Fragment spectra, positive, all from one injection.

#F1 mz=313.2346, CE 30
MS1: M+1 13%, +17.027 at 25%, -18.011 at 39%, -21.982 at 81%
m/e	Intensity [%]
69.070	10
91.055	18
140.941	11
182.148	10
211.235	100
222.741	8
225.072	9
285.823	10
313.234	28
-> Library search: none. No confident formula. Low-mass fragments fit 91.055 C7H7+, 69.070 C5H9+. Possible markers: 91.055 (benzyl or tropylium). It comes off at 1621 s.

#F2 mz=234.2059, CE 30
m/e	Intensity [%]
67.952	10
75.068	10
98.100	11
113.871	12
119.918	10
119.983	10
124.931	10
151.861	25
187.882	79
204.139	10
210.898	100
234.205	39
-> Likely inorganic or metal-containing ion. Confidence 0.80. The spectrum may be mixed. It comes off at 1620 s.

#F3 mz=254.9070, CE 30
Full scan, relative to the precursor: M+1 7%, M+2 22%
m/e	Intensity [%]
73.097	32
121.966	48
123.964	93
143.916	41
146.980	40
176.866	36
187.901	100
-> Likely inorganic or metal-containing ion. Confidence 0.65. It comes off at 1621 s.

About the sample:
MS platform: Thermo Q Exactive HF-X Orbitrap
Preparation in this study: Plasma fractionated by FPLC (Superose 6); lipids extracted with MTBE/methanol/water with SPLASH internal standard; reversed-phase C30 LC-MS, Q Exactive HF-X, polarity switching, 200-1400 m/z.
Run type: pooled QC
Method: reversed phase C30, polarity switching
This injection: sec fraction: QC Pool; chromatography: Reversed phase; Thermo Accucore C30 (150 x 2.1 mm, 2.6 µm); sample source: Plasma VLDL Fraction
Study: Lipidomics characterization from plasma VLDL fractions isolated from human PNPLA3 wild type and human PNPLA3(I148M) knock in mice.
